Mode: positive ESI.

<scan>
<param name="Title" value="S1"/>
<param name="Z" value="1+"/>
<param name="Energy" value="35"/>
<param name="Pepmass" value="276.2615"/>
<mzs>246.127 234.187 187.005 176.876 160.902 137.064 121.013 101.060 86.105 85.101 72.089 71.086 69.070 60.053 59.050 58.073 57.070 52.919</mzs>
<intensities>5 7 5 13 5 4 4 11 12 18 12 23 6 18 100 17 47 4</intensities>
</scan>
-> Ion C16H35O3+, likely [M+H]+ of C16H34O3; structure open. The selected precursor is its M+1 isotope peak. Elutes at 13.2 min.

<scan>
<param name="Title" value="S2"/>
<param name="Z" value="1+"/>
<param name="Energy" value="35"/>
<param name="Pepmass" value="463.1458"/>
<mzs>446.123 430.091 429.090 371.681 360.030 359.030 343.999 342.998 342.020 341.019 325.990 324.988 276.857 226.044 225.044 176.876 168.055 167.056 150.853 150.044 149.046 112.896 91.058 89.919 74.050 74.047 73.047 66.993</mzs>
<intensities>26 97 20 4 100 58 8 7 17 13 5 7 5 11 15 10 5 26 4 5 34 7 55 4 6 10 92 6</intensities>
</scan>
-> Reads as siloxane background ion. Elutes at 13.2 min.

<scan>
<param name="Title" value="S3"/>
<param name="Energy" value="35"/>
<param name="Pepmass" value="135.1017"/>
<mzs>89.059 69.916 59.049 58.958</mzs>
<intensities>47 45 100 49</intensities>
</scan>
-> Ion C6H15O3+, likely [M+H]+ of C6H14O3; structure open. Elutes at 13.2 min.

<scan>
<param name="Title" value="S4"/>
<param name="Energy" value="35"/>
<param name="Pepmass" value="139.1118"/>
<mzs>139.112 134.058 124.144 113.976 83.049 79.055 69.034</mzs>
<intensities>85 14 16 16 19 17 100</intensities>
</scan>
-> Tentatively Isophorone, CC1=CC(=O)CC(C)(C)C1 (C9H14O, [M+H]+). Elutes at 13.2 min.
Possible structures for C9H14O [M+H]+ (probability): Isophorone, CC1=CC(=O)CC(C)(C)C1 (0.53) | 3,5,6-trimethylcyclohex-2-en-1-one, CC1=CC(=O)C(C)C(C)C1 (0.05) | other (0.42)
Annotated peaks: 69.034 C4H5O+ loss of C5H10 | 79.055 C6H7+ loss of C3H8O | 83.049 C5H7O+ loss of C4H8 | 139.112 C9H15O+ precursor

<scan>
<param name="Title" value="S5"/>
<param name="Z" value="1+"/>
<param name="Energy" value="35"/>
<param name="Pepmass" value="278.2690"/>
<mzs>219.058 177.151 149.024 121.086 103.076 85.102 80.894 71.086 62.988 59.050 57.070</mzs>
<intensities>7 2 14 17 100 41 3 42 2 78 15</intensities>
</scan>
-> Tentatively 1-[2-(2-methoxyethoxy)ethoxy]decane, CCCCCCCCCCOCCOCCOC or a related isomer (C15H32O3, [M+NH4]+). Likely class: Organooxygen compounds. Elutes at 13.2 min.
Possible structures for C15H32O3 [M+NH4]+ (probability): 1-[2-(2-methoxyethoxy)ethoxy]decane, CCCCCCCCCCOCCOCCOC (0.52) | 2-(1-decoxypropan-2-yloxy)ethanol, CCCCCCCCCCOCC(C)OCCO (0.04) | other (0.44)
Annotated peaks: 57.070 C4H9+ | 59.050 C3H7O+ | 71.086 C5H11+ | 85.102 C6H13+ | 103.076 C5H11O2+ | 121.086 C5H13O3+

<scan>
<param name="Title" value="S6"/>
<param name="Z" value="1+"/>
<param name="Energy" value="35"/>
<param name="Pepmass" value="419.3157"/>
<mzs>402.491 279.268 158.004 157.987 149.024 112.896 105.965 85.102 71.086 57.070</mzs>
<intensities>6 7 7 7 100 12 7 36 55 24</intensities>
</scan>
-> Ranked ion formulas (unconfirmed): C26H43O4+ (score 0.78, explains 63%). If right, neutral C26H42O4, [M+H]+. If C26H43O4+: main product ions: 149.024 C8H5O3+, 85.102 C6H13+, 71.086 C5H11+, 57.070 C4H9+. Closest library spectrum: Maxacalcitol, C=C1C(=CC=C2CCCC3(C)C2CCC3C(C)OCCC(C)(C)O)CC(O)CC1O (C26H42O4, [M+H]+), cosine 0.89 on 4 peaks; too weak to name it. Elutes at 13.2 min.

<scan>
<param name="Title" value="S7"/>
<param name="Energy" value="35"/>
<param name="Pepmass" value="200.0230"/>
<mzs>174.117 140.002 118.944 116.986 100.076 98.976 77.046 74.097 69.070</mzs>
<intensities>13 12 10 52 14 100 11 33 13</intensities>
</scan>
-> Reads as inorganic or metal-containing ion. Elutes at 13.2 min.

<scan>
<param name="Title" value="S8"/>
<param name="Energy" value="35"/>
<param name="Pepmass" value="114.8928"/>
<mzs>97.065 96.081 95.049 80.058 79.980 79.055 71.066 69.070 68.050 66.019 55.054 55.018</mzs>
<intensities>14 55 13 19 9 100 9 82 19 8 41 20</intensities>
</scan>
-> No formula scored well. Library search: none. The spectrum may be mixed. Elutes at 13.2 min.

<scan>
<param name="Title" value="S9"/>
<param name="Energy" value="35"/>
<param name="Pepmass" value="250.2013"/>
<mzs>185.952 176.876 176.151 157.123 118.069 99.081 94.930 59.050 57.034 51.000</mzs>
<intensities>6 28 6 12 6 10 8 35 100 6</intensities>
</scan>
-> Best ion formula, uncertain: C12H28NO4+. Elutes at 13.2 min.
Possible structures for C12H24O4 [M+NH4]+ (probability): C=CCOCC(C)OCC(C)OCC(C)O (0.31) | 2-[2-(2-prop-2-enoxypropoxy)propoxy]propan-1-ol, C=CCOC(C)COC(C)COC(C)CO (0.05) | other (0.64)
Annotated peaks: 57.034 C3H5O+ | 59.050 C3H7O+ | 99.081 C6H11O+ | 157.123 C9H17O2+ loss of C3H11NO2

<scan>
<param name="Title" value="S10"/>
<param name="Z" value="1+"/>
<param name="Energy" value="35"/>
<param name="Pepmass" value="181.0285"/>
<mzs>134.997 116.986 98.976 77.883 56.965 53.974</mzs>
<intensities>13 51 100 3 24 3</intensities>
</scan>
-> Reads as inorganic or metal-containing ion. Elutes at 13.2 min.

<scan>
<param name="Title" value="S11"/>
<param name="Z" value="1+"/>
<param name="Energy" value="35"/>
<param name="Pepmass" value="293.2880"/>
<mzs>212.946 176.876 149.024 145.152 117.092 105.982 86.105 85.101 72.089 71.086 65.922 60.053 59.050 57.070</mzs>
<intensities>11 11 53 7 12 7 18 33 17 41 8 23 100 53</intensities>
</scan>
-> Ion C16H38NO3+, likely [M+NH4]+ of C16H34O3; structure open. The selected precursor is its M+1 isotope peak. Elutes at 13.2 min.

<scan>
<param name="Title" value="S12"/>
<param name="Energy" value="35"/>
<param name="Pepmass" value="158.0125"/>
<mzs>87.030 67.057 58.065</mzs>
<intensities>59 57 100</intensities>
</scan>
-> Reads as inorganic or metal-containing ion. A better scan would help confirm this. Elutes at 13.2 min.

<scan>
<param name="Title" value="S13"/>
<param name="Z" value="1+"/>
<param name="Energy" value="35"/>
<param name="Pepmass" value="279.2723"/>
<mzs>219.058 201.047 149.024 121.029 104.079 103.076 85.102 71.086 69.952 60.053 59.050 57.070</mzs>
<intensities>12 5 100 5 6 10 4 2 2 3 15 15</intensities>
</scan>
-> The ion is C15H36NO3+. The selected precursor is its M+1 isotope peak. The spectrum may be mixed. Elutes at 13.2 min.

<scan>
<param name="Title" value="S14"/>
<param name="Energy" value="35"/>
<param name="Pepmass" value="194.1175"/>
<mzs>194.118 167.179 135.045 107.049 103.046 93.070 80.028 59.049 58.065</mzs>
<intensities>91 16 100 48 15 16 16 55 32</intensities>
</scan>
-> Precursor loses C3H9N to 135.045. No formula scored well. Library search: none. Elutes at 13.2 min.

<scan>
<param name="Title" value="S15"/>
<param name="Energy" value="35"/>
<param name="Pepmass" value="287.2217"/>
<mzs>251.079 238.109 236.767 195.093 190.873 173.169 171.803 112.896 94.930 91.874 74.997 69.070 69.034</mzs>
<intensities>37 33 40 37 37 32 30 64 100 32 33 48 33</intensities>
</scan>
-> Best ion formula, uncertain: C16H31O4+. Much of the strong signal is not assigned to this ion. Elutes at 13.2 min.

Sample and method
Organism: Vibrio cholerae
Instrument: Thermo Fusion Orbitrap
Strain: N16961 background
Method: hilic pos
Material: bacterial cells
Sample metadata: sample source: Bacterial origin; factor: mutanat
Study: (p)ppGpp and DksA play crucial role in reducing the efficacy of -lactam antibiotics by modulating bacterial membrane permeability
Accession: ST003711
